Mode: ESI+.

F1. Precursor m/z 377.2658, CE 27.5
s over 50%: m/z 319.2238 [C18H32NaO3+ loss of C3H6O] 261.1823 [C15H26NaO2+] 135.0415 [C6H8NaO2+] 89.0602
m 15 to 50%: m/z 377.2661 [precursor] 195.1223 133.0858 95.0858 [C7H11+] 85.1017 [C6H13+] 71.0862 [C5H11+] 57.0706 [C4H9+]
w up to 15%: m/z 81.0703 [C6H9+] 67.0548 [C5H7+] 59.0498 [C3H7O+]
Interpretation: Tentative composition C21H38NaO4+.

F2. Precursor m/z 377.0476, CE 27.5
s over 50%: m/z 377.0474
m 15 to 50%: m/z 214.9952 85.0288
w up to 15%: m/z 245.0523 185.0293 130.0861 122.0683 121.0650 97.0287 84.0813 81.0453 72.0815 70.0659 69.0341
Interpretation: Losses from the precursor: C6H10O5 to 214.9952. Low-mass fragments fit 130.0861 C6H12NO2+, 121.0650 C8H9O+, 97.0287 C5H5O2+, 85.0288 C4H5O2+, 84.0813 C5H10N+, 81.0453 C4H5N2+, 72.0815 C4H10N+, 69.0341 C4H5O+.

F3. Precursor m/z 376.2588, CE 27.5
s over 50%: m/z 376.2588 [precursor]
m 15 to 50%: m/z 302.1857 [C17H24N3O2+ loss of C4H10O] 57.0707 [C4H9+ from *C(C)(C)C]
w up to 15%: m/z 358.2485 293.1848 292.2015 [C16H26N3O2+ from *Nc1cc(NC(=O)C(C)(C)C)cc(NC(=O)C(C)(C)C)c1] 275.1749 [C16H23N2O2+ from *c1cc(NC(=O)C(C)(C)C)cc(NC(=O)C(C)(C)C)c1] 219.1127 [C12H15N2O2+] 218.1286 [C12H16N3O+] 210.1125 209.1282 [C11H17N2O2+] 208.1442 [C11H18N3O+] 126.0548 [C6H8NO2+] 125.0709 [C6H9N2O+]
Interpretation: Likely CC(C)(C)C(=O)Nc1cc(NC(=O)C(C)(C)C)cc(NC(=O)C(C)(C)C)c1 (C21H33N3O3, [M+H]+). Likely class: Benzene and substituted derivatives.
Chance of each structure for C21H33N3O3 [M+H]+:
  CC(C)(C)C(=O)Nc1cc(NC(=O)C(C)(C)C)cc(NC(=O)C(C)(C)C)c1 75%
  other 25%

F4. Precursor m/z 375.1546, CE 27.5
s over 50%: m/z 120.0809 [C8H10N+]
m 15 to 50%: m/z 192.0652 [C10H10NO3+] 166.0861 [C9H12NO2+] 146.0598 [C9H8NO+]
w up to 15%: m/z 164.0703 [C9H10NO2+] 163.0389 [C9H7O3+] 147.0439 [C9H7O2+] 127.0391 119.0493 [C8H7O+] 107.0495 [C7H7O+] 103.0545 [C8H7+] 91.0548 [C7H7+] 85.0290 [C4H5O2+] 84.0813 [C5H10N+]
Interpretation: Tentative composition C19H23N2O6+. Likely class: Carboxylic acids and derivatives.

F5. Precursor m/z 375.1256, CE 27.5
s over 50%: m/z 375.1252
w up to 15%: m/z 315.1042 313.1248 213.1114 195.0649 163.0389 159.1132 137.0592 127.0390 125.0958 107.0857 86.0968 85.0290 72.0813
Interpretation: Losses from the precursor: C2H4O2 to 315.1042. Low-mass fragments fit 159.1132 C7H15N2O2+, 127.0390 C6H7O3+, 107.0857 C8H11+, 86.0968 C5H12N+, 85.0290 C4H5O2+, 72.0813 C4H10N+. Formula candidates: C12H19N6O8+ (100% of fragment height).

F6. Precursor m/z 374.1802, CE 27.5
s over 50%: m/z 137.0595 [C8H9O2+]
m 15 to 50%: m/z 124.0757
w up to 15%: m/z 212.1278 [C11H18NO3+] 195.1011 [C11H15O3+] 173.0180 138.0910 138.0630 97.0286 86.0969 85.0289 [C4H5O2+] 69.0341
Interpretation: [M+NH4]+ of C17H24O8; a weak lead is Zingerone I(2)-glucopyranoside, COc1cc(CCC(C)=O)ccc1OC1OC(CO)C(O)C(O)C1O or something close to it. Likely class: Organooxygen compounds.
Chance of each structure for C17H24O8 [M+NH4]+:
  Zingerone I(2)-glucopyranoside, COc1cc(CCC(C)=O)ccc1OC1OC(CO)C(O)C(O)C1O 65%
  other 35%

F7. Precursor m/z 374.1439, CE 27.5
s over 50%: m/z 195.0650 [C10H11O4+] 177.0544 [C10H9O3+]
m 15 to 50%: m/z 145.0283 [C9H5O2+] 85.0289 [C4H5O2+]
w up to 15%: m/z 180.0863 178.0575 163.0389 149.0596 [C9H9O2+] 145.0492 127.0394 117.0337 [C8H5O+] 97.0287 [C5H5O2+] 89.0390 69.0342
Interpretation: [M+NH4]+ of C16H20O9; a weak lead is COc1cc(C=CC(=O)O)ccc1OC1OC(CO)C(O)C(O)C1O or something close to it. Likely class: Organooxygen compounds.
Chance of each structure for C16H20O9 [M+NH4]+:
  COc1cc(C=CC(=O)O)ccc1OC1OC(CO)C(O)C(O)C1O 61%
  Feruloyl Hexoside, COc1cc(C=CC(=O)OC2OC(CO)C(O)C(O)C2O)ccc1O 12%
  other 27%

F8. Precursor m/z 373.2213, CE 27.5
s over 50%: m/z 211.1689 [C13H23O2+] 193.1585 [C13H21O+] 135.1167 [C10H15+] 109.1014 [C8H13+]
m 15 to 50%: m/z 175.1480 [C13H19+] 175.0752 [C11H11O2+] 137.0959 [C9H13O+] 133.1010 [C10H13+] 123.0804 [C8H11O+] 119.0856 [C9H11+] 107.0858 [C8H11+] 95.0859 [C7H11+] 81.0704 [C6H9+] 67.0549 [C5H7+]
Interpretation: Likely formula C19H32O7 ([M+H]+, ion C19H33O7+). Likely class: Fatty Acyls.
Chance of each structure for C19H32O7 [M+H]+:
  CC1=CC(=O)CC(C)(C)C1CCC(C)OC1OC(CO)C(O)C(O)C1O 12%
  other 88%

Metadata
Species named by the depositors: Houttuynia cordata
Mass spectrometer: Q Exactive
Title: Reference metabolome of Houttuynia cordata, several tissues, redundant spectra removed
